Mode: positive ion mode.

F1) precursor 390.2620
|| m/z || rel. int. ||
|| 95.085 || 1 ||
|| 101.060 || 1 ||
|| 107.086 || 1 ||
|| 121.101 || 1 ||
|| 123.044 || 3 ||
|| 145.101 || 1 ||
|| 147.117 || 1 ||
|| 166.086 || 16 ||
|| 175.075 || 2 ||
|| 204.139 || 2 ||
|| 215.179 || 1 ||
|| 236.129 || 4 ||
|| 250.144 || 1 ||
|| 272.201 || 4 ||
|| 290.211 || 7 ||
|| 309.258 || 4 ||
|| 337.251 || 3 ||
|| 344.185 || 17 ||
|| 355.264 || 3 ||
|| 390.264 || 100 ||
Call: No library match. No confident formula. Fragments with one fitting formula: 123.044 C7H7O2+, 121.101 C9H13+, 101.060 C5H9O2+, 95.085 C7H11+. Retention 272 s.

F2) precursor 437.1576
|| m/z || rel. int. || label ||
|| 107.049 || 4 || C7H7O+ ||
|| 133.065 || 6 || C9H9O+ ||
|| 153.018 || 52 || C7H5O4+ ||
|| 267.101 || 9 || C17H15O3+ (loss of C8H10O4) ||
|| 285.112 || 5 || C17H17O4+ (loss of C8H8O3) ||
|| 311.091 || 6 || C18H15O5+ (loss of C7H10O2) ||
|| 365.102 || 100 || C21H17O6+ (loss of C4H8O) ||
|| 419.114 || 12 ||  ||
Call: Best ion formula, uncertain: C25H25O7+. Retention 276 s.

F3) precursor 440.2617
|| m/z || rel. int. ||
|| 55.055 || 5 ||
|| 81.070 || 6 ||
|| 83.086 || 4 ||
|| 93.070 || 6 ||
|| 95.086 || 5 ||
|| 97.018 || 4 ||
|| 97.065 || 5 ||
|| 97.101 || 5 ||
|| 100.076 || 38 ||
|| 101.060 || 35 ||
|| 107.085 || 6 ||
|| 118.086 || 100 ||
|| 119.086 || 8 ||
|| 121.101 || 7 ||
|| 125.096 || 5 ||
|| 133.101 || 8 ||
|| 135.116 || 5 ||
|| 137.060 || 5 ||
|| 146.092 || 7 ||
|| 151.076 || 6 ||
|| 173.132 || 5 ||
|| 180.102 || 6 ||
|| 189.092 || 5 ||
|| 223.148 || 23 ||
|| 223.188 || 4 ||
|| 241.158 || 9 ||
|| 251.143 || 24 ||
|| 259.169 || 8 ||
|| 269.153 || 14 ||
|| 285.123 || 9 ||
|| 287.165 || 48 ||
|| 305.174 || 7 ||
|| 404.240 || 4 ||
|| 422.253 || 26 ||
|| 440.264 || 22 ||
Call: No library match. Formula candidates: C22H35N5NaO3+, score 0.21. Mass differences fit H2O to 422.253. Fragments with one fitting formula: 151.076 C9H11O2+, 146.092 C5H12N3O2+, 137.060 C8H9O2+, 133.101 C10H13+, 125.096 C8H13O+, 121.101 C9H13+, 119.086 C9H11+, 118.086 C5H12NO2+, 107.085 C8H11+, 101.060 C5H9O2+, 100.076 C5H10NO+, 93.070 C7H9+, 81.070 C6H9+, 55.055 C4H7+. Retention 292 s.

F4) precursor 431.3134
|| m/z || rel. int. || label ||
|| 76.039 || 67 ||  ||
|| 81.070 || 16 || C6H9+ ||
|| 85.065 || 23 || C5H9O+ ||
|| 95.086 || 21 || C7H11+ ||
|| 107.086 || 21 || C8H11+ ||
|| 109.101 || 15 || C8H13+ ||
|| 119.086 || 16 || C9H11+ ||
|| 121.101 || 21 || C9H13+ ||
|| 133.101 || 18 || C10H13+ ||
|| 135.117 || 18 || C10H15+ ||
|| 145.101 || 21 || C11H13+ ||
|| 147.117 || 20 || C11H15+ ||
|| 157.101 || 16 || C12H13+ ||
|| 158.081 || 52 ||  ||
|| 159.117 || 34 || C12H15+ ||
|| 171.117 || 24 || C13H15+ ||
|| 185.132 || 15 || C14H17+ ||
|| 199.148 || 35 || C15H19+ ||
|| 209.132 || 46 || C16H17+ ||
|| 211.148 || 17 || C16H19+ ||
|| 213.164 || 46 || C16H21+ ||
|| 215.180 || 17 || C16H23+ ||
|| 225.164 || 22 || C17H21+ ||
|| 227.143 || 47 || C16H19O+ ||
|| 227.178 || 25 || C17H23+ ||
|| 241.195 || 18 || C18H25+ (loss of C9H18O4) ||
|| 253.195 || 73 || C19H25+ (loss of C8H18O4) ||
|| 271.205 || 100 || C19H27O+ (loss of C8H16O3) ||
|| 289.216 || 31 || C19H29O2+ (loss of C8H14O2) ||
|| 319.242 || 71 || C24H31+ (loss of C3H12O4) ||
|| 320.245 || 34 ||  ||
|| 337.252 || 95 || C24H33O+ (loss of C3H10O3) ||
|| 338.255 || 52 ||  ||
|| 412.284 || 60 ||  ||
|| 413.292 || 37 ||  ||
|| 431.314 || 24 || precursor ||
Call: Best ion formula, uncertain: C27H43O4+. Retention 301 s.

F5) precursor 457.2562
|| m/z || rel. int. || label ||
|| 59.049 || 63 || C3H7O+ ||
|| 67.055 || 7 || C5H7+ ||
|| 81.070 || 5 || C6H9+ ||
|| 85.065 || 44 || C5H9O+ ||
|| 93.070 || 6 || C7H9+ ||
|| 95.049 || 7 || C6H7O+ ||
|| 95.086 || 23 || C7H11+ ||
|| 99.044 || 6 || C5H7O2+ ||
|| 103.075 || 17 || C5H11O2+ ||
|| 107.086 || 9 || C8H11+ ||
|| 109.102 || 8 || C8H13+ ||
|| 111.080 || 5 || C7H11O+ ||
|| 113.060 || 33 || C6H9O2+ ||
|| 121.065 || 6 || C8H9O+ ||
|| 123.081 || 10 || C8H11O+ ||
|| 123.118 || 6 ||  ||
|| 125.096 || 9 || C8H13O+ ||
|| 131.070 || 100 || C6H11O3+ ||
|| 133.101 || 7 || C10H13+ ||
|| 147.081 || 7 || C10H11O+ ||
|| 149.096 || 7 || C10H13O+ ||
|| 173.097 || 10 || C12H13O+ ||
|| 237.127 || 33 || C17H17O+ ||
|| 245.132 || 6 || C19H17+ ||
|| 261.127 || 55 ||  ||
|| 262.135 || 25 || C19H18O+• ||
|| 279.138 || 59 || C19H19O2+ (loss of C8H18O4) ||
|| 289.160 || 33 ||  ||
|| 291.174 || 59 || C21H23O+ (loss of C6H14O5) ||
|| 309.186 || 8 ||  ||
|| 385.217 || 7 || C27H29O2+ (loss of H8O4) ||
|| 403.227 || 22 || C27H31O3+ (loss of 3 H2O) ||
|| 421.237 || 45 || C27H33O4+ (loss of 2 H2O) ||
|| 438.285 || 23 ||  ||
|| 439.243 || 10 ||  ||
|| 457.253 || 7 || precursor ||
Call: Best ion formula, uncertain: C27H37O6+. Retention 302 s.

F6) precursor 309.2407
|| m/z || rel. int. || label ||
|| 67.054 || 11 || C5H7+ ||
|| 69.070 || 11 || C5H9+ ||
|| 79.054 || 8 || C6H7+ ||
|| 81.070 || 59 || C6H9+ ||
|| 83.086 || 8 || C6H11+ ||
|| 93.070 || 19 || C7H9+ ||
|| 95.085 || 100 || C7H11+ ||
|| 97.101 || 10 || C7H13+ ||
|| 107.086 || 31 || C8H11+ ||
|| 109.101 || 60 || C8H13+ ||
|| 119.086 || 9 || C9H11+ (loss of C10H22O3) ||
|| 121.101 || 32 || C9H13+ (loss of C10H20O3) ||
|| 123.080 || 6 || C8H11O+ (loss of C11H22O2) ||
|| 123.117 || 39 || C9H15+ (loss of C10H18O3) ||
|| 125.060 || 6 || C7H9O2+ (loss of C12H24O) ||
|| 133.101 || 11 || C10H13+ (loss of C9H20O3) ||
|| 135.117 || 30 || C10H15+ (loss of C9H18O3) ||
|| 137.132 || 24 || C10H17+ (loss of C9H16O3) ||
|| 139.075 || 7 || C8H11O2+ (loss of C11H22O) ||
|| 147.116 || 10 || C11H15+ (loss of C8H18O3) ||
|| 149.097 || 6 || C10H13O+ (loss of C9H20O2) ||
|| 149.132 || 13 || C11H17+ (loss of C8H16O3) ||
|| 153.091 || 7 || C9H13O2+ (loss of C10H20O) ||
|| 161.133 || 11 || C12H17+ (loss of C7H16O3) ||
|| 163.112 || 6 || C11H15O+ (loss of C8H18O2) ||
|| 167.107 || 9 || C10H15O2+ (loss of C9H18O) ||
|| 175.148 || 10 || C13H19+ (loss of C6H14O3) ||
|| 181.122 || 10 || C11H17O2+ (loss of C8H16O) ||
|| 229.194 || 6 || C17H25+ (loss of C2H8O3) ||
|| 231.211 || 44 || C17H27+ (loss of C2H6O3) ||
|| 255.210 || 12 || C19H27+ (loss of 3 H2O) ||
|| 273.184 || 6 ||  ||
|| 273.220 || 9 ||  ||
|| 291.195 || 7 ||  ||
|| 291.232 || 23 || C19H31O2+ (loss of H2O) ||
|| 309.241 || 11 || precursor ||
Call: A weak lead: MG 16:2, C19H34O4, [M+H-H2O]+. Retention 304 s.

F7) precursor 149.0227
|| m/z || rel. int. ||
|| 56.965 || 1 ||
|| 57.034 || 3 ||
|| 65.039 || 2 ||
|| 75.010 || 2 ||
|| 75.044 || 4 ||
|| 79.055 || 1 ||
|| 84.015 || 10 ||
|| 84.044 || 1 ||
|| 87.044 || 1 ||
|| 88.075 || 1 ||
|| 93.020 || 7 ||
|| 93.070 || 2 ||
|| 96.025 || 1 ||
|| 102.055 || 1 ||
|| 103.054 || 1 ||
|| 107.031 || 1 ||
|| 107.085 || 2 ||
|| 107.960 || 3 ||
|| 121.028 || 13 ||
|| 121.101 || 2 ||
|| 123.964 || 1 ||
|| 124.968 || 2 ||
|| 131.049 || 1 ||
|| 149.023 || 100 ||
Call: Best ion formula, uncertain: C8H5O3+. Retention 319 s.

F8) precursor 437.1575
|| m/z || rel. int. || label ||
|| 298.048 || 7 ||  ||
|| 299.055 || 6 || C16H11O6+ (loss of C9H14O) ||
|| 311.055 || 100 || C17H11O6+ (loss of C8H14O) ||
|| 335.091 || 8 || C20H15O5+ (loss of C5H10O2) ||
|| 339.085 || 7 || C19H15O6+ (loss of C6H10O) ||
|| 353.102 || 6 || C20H17O6+ (loss of C5H8O) ||
|| 363.086 || 41 || C21H15O6+ (loss of C4H10O) ||
|| 381.096 || 49 || C21H17O7+ (loss of C4H8) ||
|| 437.155 || 27 || precursor ||
Call: C25H25O7+; most likely C25H24O7 as [M+H]+. No structure assigned. Retention 364 s.

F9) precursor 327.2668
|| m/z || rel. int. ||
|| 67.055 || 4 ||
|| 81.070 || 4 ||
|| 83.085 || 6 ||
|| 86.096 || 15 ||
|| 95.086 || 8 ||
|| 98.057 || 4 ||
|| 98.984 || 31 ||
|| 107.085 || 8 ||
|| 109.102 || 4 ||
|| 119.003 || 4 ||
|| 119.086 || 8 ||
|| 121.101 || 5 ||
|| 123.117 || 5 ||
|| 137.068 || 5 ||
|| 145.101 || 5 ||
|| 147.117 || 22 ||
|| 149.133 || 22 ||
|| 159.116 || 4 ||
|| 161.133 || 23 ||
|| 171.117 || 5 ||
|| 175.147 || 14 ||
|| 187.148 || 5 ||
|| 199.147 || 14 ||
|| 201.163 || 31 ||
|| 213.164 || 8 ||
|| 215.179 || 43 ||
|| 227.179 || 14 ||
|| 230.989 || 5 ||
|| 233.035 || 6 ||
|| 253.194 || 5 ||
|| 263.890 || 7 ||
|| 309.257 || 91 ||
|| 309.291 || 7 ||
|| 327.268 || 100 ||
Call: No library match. No confident formula. Mass differences fit H2O to 309.257. Fragments with one fitting formula: 171.117 C13H15+, 161.133 C12H17+, 149.133 C11H17+, 147.117 C11H15+, 145.101 C11H13+, 123.117 C9H15+, 121.101 C9H13+, 119.086 C9H11+, 107.085 C8H11+, 95.086 C7H11+, 86.096 C5H12N+, 83.085 C6H11+. Possible markers: 86.096 (leucine or isoleucine immonium). Retention 373 s.

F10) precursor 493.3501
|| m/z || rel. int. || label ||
|| 113.060 || 5 || C6H9O2+ ||
|| 145.101 || 12 || C11H13+ ||
|| 147.117 || 5 || C11H15+ ||
|| 159.117 || 4 || C12H15+ ||
|| 253.195 || 10 || C19H25+ ||
|| 279.211 || 12 ||  ||
|| 297.221 || 38 ||  ||
|| 315.232 || 100 || C21H31O2+ (loss of C8H18O4) ||
|| 333.242 || 28 || C21H33O3+ (loss of C8H16O3) ||
|| 475.342 || 5 || C29H47O5+ (loss of H2O) ||
Call: C29H49O6+; most likely C29H48O6 as [M+H]+. No structure assigned. Retention 380 s.

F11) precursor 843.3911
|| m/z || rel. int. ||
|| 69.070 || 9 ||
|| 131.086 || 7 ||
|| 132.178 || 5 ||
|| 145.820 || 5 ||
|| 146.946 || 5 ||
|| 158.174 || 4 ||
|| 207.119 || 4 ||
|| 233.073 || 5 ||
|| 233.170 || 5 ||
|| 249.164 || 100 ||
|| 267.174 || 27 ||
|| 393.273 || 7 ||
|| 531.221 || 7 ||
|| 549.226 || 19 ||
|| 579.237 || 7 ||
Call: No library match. No confident formula. Fragments with one fitting formula: 131.086 C10H11+, 69.070 C5H9+. Retention 381 s.

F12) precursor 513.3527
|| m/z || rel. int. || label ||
|| 353.177 || 6 ||  ||
|| 471.308 || 89 || C27H44NaO5+ (loss of C3H6) ||
|| 472.311 || 51 ||  ||
|| 513.355 || 100 || precursor ||
Call: Best ion formula, uncertain: C30H50NaO5+. Retention 386 s.

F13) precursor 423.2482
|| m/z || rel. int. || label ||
|| 54.068 || 5 ||  ||
|| 57.046 || 5 ||  ||
|| 69.070 || 11 || C5H9+ ||
|| 95.085 || 10 || C7H11+ ||
|| 107.086 || 9 || C8H11+ ||
|| 109.102 || 9 || C8H13+ ||
|| 123.117 || 7 || C9H15+ ||
|| 133.101 || 9 || C10H13+ ||
|| 145.102 || 8 || C11H13+ ||
|| 147.117 || 8 || C11H15+ ||
|| 149.096 || 9 || C10H13O+ ||
|| 149.135 || 6 ||  ||
|| 159.117 || 9 || C12H15+ ||
|| 162.124 || 8 ||  ||
|| 163.148 || 7 || C12H19+ ||
|| 175.150 || 7 ||  ||
|| 226.918 || 8 ||  ||
|| 311.054 || 39 ||  ||
|| 423.252 || 100 || precursor ||
Call: Best ion formula, uncertain: C25H36NaO4+. This ion alone may not settle the call. Retention 389 s.

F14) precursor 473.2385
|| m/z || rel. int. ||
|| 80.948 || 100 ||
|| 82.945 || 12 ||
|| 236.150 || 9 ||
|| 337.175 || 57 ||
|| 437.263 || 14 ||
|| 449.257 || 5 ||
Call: Best ion formula, uncertain: C24H33N4O6+. This spectrum alone may not be enough to confirm it. Much of the strong signal is not assigned to this ion. Retention 401 s.

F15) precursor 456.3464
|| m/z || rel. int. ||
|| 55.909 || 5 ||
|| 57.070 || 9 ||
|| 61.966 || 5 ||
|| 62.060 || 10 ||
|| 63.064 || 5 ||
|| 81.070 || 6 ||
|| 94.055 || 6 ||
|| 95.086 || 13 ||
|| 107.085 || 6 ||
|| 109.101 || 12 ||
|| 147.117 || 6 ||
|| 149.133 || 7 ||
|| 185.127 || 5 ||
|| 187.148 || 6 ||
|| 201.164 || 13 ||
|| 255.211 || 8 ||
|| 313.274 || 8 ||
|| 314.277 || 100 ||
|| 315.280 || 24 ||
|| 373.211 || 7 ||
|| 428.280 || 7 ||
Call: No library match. No confident formula. Fragments with one fitting formula: 149.133 C11H17+, 147.117 C11H15+, 109.101 C8H13+, 95.086 C7H11+, 81.070 C6H9+, 62.060 C2H8NO+, 57.070 C4H9+. Retention 417 s.

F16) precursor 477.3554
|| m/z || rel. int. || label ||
|| 85.065 || 5 || C5H9O+ ||
|| 113.060 || 6 || C6H9O2+ ||
|| 147.117 || 6 || C11H15+ ||
|| 161.133 || 8 || C12H17+ ||
|| 255.211 || 13 || C19H27+ ||
|| 281.226 || 35 ||  ||
|| 299.237 || 100 || C21H31O+ (loss of C8H18O4) ||
|| 317.247 || 61 || C21H33O2+ (loss of C8H16O3) ||
|| 459.351 || 10 ||  ||
Call: C29H49O5+; most likely C29H48O5 as [M+H]+. No structure assigned. Retention 421 s.

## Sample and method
Source: Ovis aries
MS platform: Q Exactive
Run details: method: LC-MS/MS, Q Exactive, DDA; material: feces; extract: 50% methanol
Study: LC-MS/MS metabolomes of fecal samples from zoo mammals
